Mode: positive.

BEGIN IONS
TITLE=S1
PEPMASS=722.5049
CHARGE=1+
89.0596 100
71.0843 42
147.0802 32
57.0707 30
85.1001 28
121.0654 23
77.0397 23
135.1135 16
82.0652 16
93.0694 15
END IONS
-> Tentatively CCCCCCCCCc1ccc(OCCOCCOCCOCCOCCOCCOCCOCCOCCOCCOCCO)cc1 (C37H68O12, [M+NH4]+). (p = 0.51). tR 4.4 min.
Peaks: 57.0707 C4H9+ | 89.0596 C4H9O2+ | 93.0694 C7H9+ | 121.0654 C8H9O+ | 147.0802 C10H11O+
Chance of each structure for C37H68O12 [M+NH4]+: CCCCCCCCCc1ccc(OCCOCCOCCOCCOCCOCCOCCOCCOCCOCCOCCO)cc1 0.51 | CCCCCCC(C)(C)c1ccc(OCCOCCOCCOCCOCCOCCOCCOCCOCCOCCOCCO)cc1 0.04 | something else 0.45

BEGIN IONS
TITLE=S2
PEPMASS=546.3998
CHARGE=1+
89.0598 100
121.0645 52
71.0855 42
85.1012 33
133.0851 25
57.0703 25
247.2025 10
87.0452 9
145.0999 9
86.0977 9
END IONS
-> Ion C29H56NO8+, likely [M+NH4]+ of C29H52O8; structure open. Likely class: Phenol ethers. (p = 0.90). tR 4.5 min.
Peaks: 57.0703 C4H9+ | 71.0855 C5H11+ | 85.1012 C6H13+ | 121.0645 C8H9O+
Chance of each structure for C29H52O8 [M+NH4]+: CCCCCCCCCc1ccc(OCCOCCOCCOCCOCCOCCOCCO)cc1 0.55 | CCCCCCC(C)(C)c1ccc(OCCOCCOCCOCCOCCOCCOCCO)cc1 0.09 | CCC(C)CCC(CC)c1ccc(OCCOCCOCCOCCOCCOCCOCCO)cc1 0.04 | something else 0.32

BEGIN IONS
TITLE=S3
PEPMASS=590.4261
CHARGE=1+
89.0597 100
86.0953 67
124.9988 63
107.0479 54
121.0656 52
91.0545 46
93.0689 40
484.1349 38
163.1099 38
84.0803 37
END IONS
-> Ion formula C31H60NO9+; adduct and structure open. A better scan would help confirm this. (p = 0.93). tR 4.6 min.
Peaks: 91.0545 C7H7+ | 93.0689 C7H9+ | 121.0656 C8H9O+

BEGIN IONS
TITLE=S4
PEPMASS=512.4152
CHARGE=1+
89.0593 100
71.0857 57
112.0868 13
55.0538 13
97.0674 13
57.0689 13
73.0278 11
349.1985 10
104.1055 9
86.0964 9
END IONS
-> Ion C26H58NO8+, likely [M+NH4]+ of C26H54O8; structure open. (p = 0.74). tR 4.6 min.
Peaks: 55.0538 C4H7+ | 57.0689 C4H9+ | 71.0857 C5H11+ | 73.0278 C3H5O2+ | 89.0593 C4H9O2+
Chance of each structure for C26H54O8 [M+NH4]+: Dodecylheptaglycol, CCCCCCCCCCCCOCCOCCOCCOCCOCCOCCOCCO 0.29 | something else 0.71

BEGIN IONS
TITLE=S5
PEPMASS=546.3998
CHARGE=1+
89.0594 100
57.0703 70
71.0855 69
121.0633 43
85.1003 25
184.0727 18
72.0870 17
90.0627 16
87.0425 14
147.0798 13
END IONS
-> Best ion formula, uncertain: C29H56NO8+. (p = 0.72). tR 4.4 min.
Peaks: 57.0703 C4H9+ | 71.0855 C5H11+ | 85.1003 C6H13+ | 147.0798 C10H11O+

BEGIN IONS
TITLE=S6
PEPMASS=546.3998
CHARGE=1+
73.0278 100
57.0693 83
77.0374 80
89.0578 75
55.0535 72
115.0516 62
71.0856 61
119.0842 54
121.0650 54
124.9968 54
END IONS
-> Ion formula C29H56NO8+; adduct and structure open. A better scan would help confirm this. tR 4.4 min.

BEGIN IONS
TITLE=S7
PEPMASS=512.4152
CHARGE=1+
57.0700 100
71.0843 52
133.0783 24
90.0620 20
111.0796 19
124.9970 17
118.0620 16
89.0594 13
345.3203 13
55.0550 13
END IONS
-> [M+NH4]+ of C26H54O8; probably Dodecylheptaglycol, CCCCCCCCCCCCOCCOCCOCCOCCOCCOCCOCCO or a near isomer. tR 4.6 min.

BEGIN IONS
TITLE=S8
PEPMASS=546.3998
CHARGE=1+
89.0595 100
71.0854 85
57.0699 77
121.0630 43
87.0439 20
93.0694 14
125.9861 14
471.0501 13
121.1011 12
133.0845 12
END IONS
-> Best ion formula, uncertain: C29H56NO8+. (p = 0.82). tR 4.5 min.
Peaks: 57.0699 C4H9+ | 71.0854 C5H11+ | 87.0439 C4H7O2+ | 93.0694 C7H9+ | 121.1011 C9H13+

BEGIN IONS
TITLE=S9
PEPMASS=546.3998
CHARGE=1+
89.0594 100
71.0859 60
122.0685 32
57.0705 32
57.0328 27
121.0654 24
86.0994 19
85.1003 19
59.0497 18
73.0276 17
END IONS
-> Ion formula C29H56NO8+; adduct and structure open. A better scan would help confirm this. (p = 0.95). tR 4.5 min.
Peaks: 57.0328 C3H5O+ | 57.0705 C4H9+ | 59.0497 C3H7O+ | 71.0859 C5H11+ | 73.0276 C3H5O2+ | 85.1003 C6H13+ | 121.0654 C8H9O+
Chance of each structure for C29H52O8 [M+NH4]+: CCCCCCCCCc1ccc(OCCOCCOCCOCCOCCOCCOCCO)cc1 0.35 | CC(C)CCCCCCc1ccc(OCCOCCOCCOCCOCCOCCOCCO)cc1 0.06 | CCCCCCCCCc1ccccc1OCCOCCOCCOCCOCCOCCOCCO 0.04 | something else 0.55

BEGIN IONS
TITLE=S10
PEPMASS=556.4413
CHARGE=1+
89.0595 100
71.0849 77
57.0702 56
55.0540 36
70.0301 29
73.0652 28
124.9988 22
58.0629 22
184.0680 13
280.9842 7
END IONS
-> [M+NH4]+ of C28H58O9; a weak lead is Octaethylene glycol monododecyl ether, CCCCCCCCCCCCOCCOCCOCCOCCOCCOCCOCCOCCO or something close to it. Likely class: Organooxygen compounds. (p = 0.69). tR 4.6 min.
Peaks: 55.0540 C4H7+ | 57.0702 C4H9+ | 71.0849 C5H11+ | 73.0652 C4H9O+ | 89.0595 C4H9O2+
Chance of each structure for C28H58O9 [M+NH4]+: Octaethylene glycol monododecyl ether, CCCCCCCCCCCCOCCOCCOCCOCCOCCOCCOCCOCCO 0.69 | something else 0.31

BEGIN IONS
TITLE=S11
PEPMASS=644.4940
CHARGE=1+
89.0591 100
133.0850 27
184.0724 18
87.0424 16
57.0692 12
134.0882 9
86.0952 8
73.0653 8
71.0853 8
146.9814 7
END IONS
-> [M+NH4]+ of C32H66O11; a weak lead is CCCCCCCCCCCCOCCOCCOCCOCCOCCOCCOCCOCCOCCOCCO or something close to it. (p = 0.69). tR 4.3 min.
Peaks: 57.0692 C4H9+ | 71.0853 C5H11+ | 73.0653 C4H9O+ | 89.0591 C4H9O2+ | 133.0850 C6H13O3+
Chance of each structure for C32H66O11 [M+NH4]+: CCCCCCCCCCCCOCCOCCOCCOCCOCCOCCOCCOCCOCCOCCO 0.69 | something else 0.31

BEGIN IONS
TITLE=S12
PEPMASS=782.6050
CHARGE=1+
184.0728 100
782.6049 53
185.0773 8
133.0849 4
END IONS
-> Best ion formula, uncertain: C45H85NO7P+. A better scan would help confirm this. (p = 0.81). tR 4.5 min.

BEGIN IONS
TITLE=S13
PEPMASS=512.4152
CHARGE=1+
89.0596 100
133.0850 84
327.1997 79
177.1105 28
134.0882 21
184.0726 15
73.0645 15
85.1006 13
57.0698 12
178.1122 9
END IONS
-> Ion C26H58NO8+, likely [M+NH4]+ of C26H54O8; structure open. Likely class: Organooxygen compounds. (p = 0.89). tR 4.4 min.
Peaks: 57.0698 C4H9+ | 73.0645 C4H9O+ | 85.1006 C6H13+ | 89.0596 C4H9O2+ | 133.0850 C6H13O3+ | 327.1997 C14H31O8+ loss of C12H27N
Chance of each structure for C26H54O8 [M+NH4]+: Dodecylheptaglycol, CCCCCCCCCCCCOCCOCCOCCOCCOCCOCCOCCO 0.28 | CCCCCCCCCCC(C)OCCOCCOCCOCCOCCOCCOCCO (in silico) 0.05 | something else 0.67

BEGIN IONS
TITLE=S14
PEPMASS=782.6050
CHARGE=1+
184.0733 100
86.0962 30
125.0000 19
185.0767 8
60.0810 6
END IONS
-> Best ion formula, uncertain: C45H85NO7P+. tR 4.6 min.
Peaks: 60.0810 C3H10N+ | 86.0962 C5H12N+ | 125.0000 C2H6O4P+

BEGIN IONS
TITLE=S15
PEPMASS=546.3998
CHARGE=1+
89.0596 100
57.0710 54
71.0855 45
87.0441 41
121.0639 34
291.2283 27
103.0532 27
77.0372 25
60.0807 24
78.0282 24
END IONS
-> Best ion formula, uncertain: C29H56NO8+. (p = 0.67). tR 4.6 min.
Peaks: 71.0855 C5H11+ | 87.0441 C4H7O2+ | 103.0532 C8H7+ | 121.0639 C8H9O+

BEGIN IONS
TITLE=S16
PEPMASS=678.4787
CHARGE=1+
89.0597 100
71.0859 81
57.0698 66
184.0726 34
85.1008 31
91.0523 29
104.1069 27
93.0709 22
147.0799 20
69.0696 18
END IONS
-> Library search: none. Formula: undetermined. By mass alone: 104.1069 C5H14NO+, 89.0597 C4H9O2+, 85.1008 C6H13+, 71.0859 C5H11+, 69.0696 C5H9+, 57.0698 C4H9+. tR 4.4 min.

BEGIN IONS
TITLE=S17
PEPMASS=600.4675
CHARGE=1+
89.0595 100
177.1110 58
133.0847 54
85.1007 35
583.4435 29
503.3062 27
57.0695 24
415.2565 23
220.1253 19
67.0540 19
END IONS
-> [M+NH4]+ of C30H62O10; a weak lead is Polidocanol, CCCCCCCCCCCCOCCOCCOCCOCCOCCOCCOCCOCCOCCO or something close to it. Likely class: Organooxygen compounds. (p = 0.62). tR 4.5 min.
Peaks: 57.0695 C4H9+ | 67.0540 C5H7+ | 85.1007 C6H13+ | 89.0595 C4H9O2+ | 177.1110 C8H17O4+ | 220.1253 C17H16+• | 583.4435 C30H63O10+ loss of NH3
Chance of each structure for C30H62O10 [M+NH4]+: Polidocanol, CCCCCCCCCCCCOCCOCCOCCOCCOCCOCCOCCOCCOCCO 0.62 | CCCCCCOCCOCCOCCOCCOCCOCCOCCOCCOCCOCCCCCC 0.13 | something else 0.25

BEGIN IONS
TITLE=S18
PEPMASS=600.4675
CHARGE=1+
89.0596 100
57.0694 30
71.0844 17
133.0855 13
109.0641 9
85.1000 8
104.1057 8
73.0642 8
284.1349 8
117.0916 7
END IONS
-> [M+NH4]+ of C30H62O10; probably Polidocanol, CCCCCCCCCCCCOCCOCCOCCOCCOCCOCCOCCOCCOCCO or a near isomer. Likely class: Organooxygen compounds. (p = 0.83). tR 4.5 min.
Peaks: 57.0694 C4H9+ | 73.0642 C4H9O+ | 89.0596 C4H9O2+ | 109.0641 C7H9O+ | 117.0916 C6H13O2+ | 133.0855 C6H13O3+ | 284.1349 C10H22NO8+
Chance of each structure for C30H62O10 [M+NH4]+: Polidocanol, CCCCCCCCCCCCOCCOCCOCCOCCOCCOCCOCCOCCOCCO 0.83 | something else 0.17

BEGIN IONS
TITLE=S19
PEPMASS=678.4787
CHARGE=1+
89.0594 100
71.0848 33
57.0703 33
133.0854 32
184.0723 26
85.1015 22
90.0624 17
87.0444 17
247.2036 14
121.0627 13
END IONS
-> [M+NH4]+ of C35H64O11; a weak lead is CC(C)CCCCCCc1ccc(OCCOCCOCCOCCOCCOCCOCCOCCOCCOCCO)cc1 or something close to it. Likely class: Phenol ethers. (p = 0.52). tR 4.3 min.
Peaks: 57.0703 C4H9+ | 71.0848 C5H11+ | 85.1015 C6H13+ | 87.0444 C4H7O2+ | 89.0594 C4H9O2+ | 133.0854 C6H13O3+
Chance of each structure for C35H64O11 [M+NH4]+: CCCCCCCCCc1ccc(OCCOCCOCCOCCOCCOCCOCCOCCOCCOCCO)cc1 0.29 | CCCCCCC(C)(C)c1ccc(OCCOCCOCCOCCOCCOCCOCCOCCOCCOCCO)cc1 0.14 | CC(C)C(C)CC(C)(C)c1ccc(OCCOCCOCCOCCOCCOCCOCCOCCOCCOCCO)cc1 0.06 | CC(C)CCCCCCc1ccc(OCCOCCOCCOCCOCCOCCOCCOCCOCCOCCO)cc1 0.03 | something else 0.48

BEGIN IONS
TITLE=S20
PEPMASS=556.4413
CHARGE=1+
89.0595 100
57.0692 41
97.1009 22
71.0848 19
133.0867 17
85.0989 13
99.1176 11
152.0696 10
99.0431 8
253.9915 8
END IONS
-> [M+NH4]+ of C28H58O9; a weak lead is Octaethylene glycol monododecyl ether, CCCCCCCCCCCCOCCOCCOCCOCCOCCOCCOCCOCCO or something close to it. Likely class: Organooxygen compounds. (p = 0.70). tR 4.6 min.
Peaks: 57.0692 C4H9+ | 71.0848 C5H11+ | 89.0595 C4H9O2+ | 97.1009 C7H13+ | 99.0431 C5H7O2+ | 99.1176 C7H15+ | 133.0867 C6H13O3+ | 152.0696 C8H10NO2+
Chance of each structure for C28H58O9 [M+NH4]+: Octaethylene glycol monododecyl ether, CCCCCCCCCCCCOCCOCCOCCOCCOCCOCCOCCOCCO 0.70 | something else 0.30

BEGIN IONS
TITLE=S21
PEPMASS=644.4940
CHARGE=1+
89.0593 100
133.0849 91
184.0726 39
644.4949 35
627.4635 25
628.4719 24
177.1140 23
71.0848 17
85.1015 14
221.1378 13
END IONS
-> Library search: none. Formula: undetermined. By mass alone: 89.0593 C4H9O2+, 85.1015 C6H13+, 71.0848 C5H11+. tR 4.6 min.

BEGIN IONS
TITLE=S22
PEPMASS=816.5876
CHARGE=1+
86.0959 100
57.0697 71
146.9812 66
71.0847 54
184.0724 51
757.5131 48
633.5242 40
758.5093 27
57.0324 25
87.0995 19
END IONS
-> Tentatively the lipid PC O-38:5 (C46H84NO7P, [M+Na]+). (p = 0.57). tR 4.4 min.
Peaks: 57.0697 C4H9+ | 71.0847 C5H11+ | 86.0959 C5H12N+ | 146.9812 C2H5NaO4P+ | 757.5131 C43H75NaO7P+ loss of C3H9N | 758.5093 C42H74NNaO7P+ loss of C4H10

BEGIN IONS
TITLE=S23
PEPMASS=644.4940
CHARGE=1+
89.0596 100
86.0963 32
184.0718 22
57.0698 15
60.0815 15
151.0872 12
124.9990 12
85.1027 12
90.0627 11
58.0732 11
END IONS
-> Best ion formula, uncertain: C32H70NO11+. Likely class: Organooxygen compounds. (p = 0.74). tR 4.3 min.
Peaks: 57.0698 C4H9+ | 89.0596 C4H9O2+

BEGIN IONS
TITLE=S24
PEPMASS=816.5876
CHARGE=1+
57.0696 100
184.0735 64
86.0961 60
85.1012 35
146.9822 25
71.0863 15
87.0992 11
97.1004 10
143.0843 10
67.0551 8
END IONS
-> Best ion formula, uncertain: C46H84NNaO7P+. (p = 0.61). tR 4.4 min.
Peaks: 57.0696 C4H9+ | 67.0551 C5H7+ | 71.0863 C5H11+ | 85.1012 C6H13+ | 86.0961 C5H12N+ | 97.1004 C7H13+ | 146.9822 C2H5NaO4P+

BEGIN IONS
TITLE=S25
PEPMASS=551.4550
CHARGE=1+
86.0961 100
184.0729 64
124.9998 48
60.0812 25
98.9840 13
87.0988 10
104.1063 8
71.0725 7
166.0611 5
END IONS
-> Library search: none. Formula: undetermined. By mass alone: 104.1063 C5H14NO+, 86.0961 C5H12N+, 60.0812 C3H10N+. tR 4.5 min.

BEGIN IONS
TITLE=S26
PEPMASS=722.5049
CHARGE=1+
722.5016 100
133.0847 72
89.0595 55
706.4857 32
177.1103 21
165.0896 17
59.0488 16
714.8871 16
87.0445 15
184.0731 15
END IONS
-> Ion formula C37H72NO12+; adduct and structure open. A better scan would help confirm this. tR 4.4 min.

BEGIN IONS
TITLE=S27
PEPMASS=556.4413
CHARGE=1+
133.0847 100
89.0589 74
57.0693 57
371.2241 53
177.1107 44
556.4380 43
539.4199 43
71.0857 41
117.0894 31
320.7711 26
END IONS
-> Ion C28H62NO9+, likely [M+NH4]+ of C28H58O9; structure open. tR 4.6 min.

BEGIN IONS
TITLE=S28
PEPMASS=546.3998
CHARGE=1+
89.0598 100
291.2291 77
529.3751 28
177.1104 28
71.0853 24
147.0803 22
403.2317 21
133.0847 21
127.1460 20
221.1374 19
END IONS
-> Ion C29H56NO8+, likely [M+NH4]+ of C29H52O8; structure open. (p = 0.74). tR 4.6 min.
Peaks: 71.0853 C5H11+ | 147.0803 C10H11O+ | 403.2317 C20H35O8+ loss of C9H21N | 529.3751 C29H53O8+ loss of NH3
Chance of each structure for C29H52O8 [M+NH4]+: CCCCCCCCCc1ccc(OCCOCCOCCOCCOCCOCCOCCO)cc1 0.38 | CC(C)CCCCCCc1ccc(OCCOCCOCCOCCOCCOCCOCCO)cc1 0.07 | CCCCCCCCCc1ccccc1OCCOCCOCCOCCOCCOCCOCCO 0.04 | something else 0.51

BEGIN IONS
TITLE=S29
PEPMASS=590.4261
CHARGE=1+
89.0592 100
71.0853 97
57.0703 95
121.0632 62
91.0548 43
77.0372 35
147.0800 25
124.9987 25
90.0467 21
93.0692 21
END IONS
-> Best ion formula, uncertain: C31H60NO9+. (p = 0.57). tR 4.4 min.
Peaks: 57.0703 C4H9+ | 71.0853 C5H11+ | 90.0467 C7H6+• | 91.0548 C7H7+ | 93.0692 C7H9+ | 147.0800 C10H11O+
Chance of each structure for C31H56O9 [M+NH4]+: CCCCCCCCCc1ccc(OCCOCCOCCOCCOCCOCCOCCOCCO)cc1 0.38 | something else 0.62

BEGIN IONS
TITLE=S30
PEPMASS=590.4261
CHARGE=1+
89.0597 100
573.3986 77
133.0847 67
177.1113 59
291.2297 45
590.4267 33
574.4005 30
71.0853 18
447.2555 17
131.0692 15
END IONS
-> Likely CCCCCCCCCc1ccc(OCCOCCOCCOCCOCCOCCOCCOCCO)cc1 (C31H56O9, [M+NH4]+). Likely class: Phenol ethers. (p = 0.71). tR 4.4 min.
Peaks: 71.0853 C5H11+ | 131.0692 C6H11O3+ | 573.3986 C31H57O9+ loss of NH3 | 590.4267 C31H60NO9+ precursor
Chance of each structure for C31H56O9 [M+NH4]+: CCCCCCCCCc1ccc(OCCOCCOCCOCCOCCOCCOCCOCCO)cc1 0.71 | something else 0.29

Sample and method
Species: Tunicata
Acquired on: 6545 Q-TOF LC/MS
Preparation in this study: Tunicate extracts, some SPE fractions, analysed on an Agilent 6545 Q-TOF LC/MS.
Method: Agilent 6545 Q-TOF LC/MS
Material: tunicate
Title: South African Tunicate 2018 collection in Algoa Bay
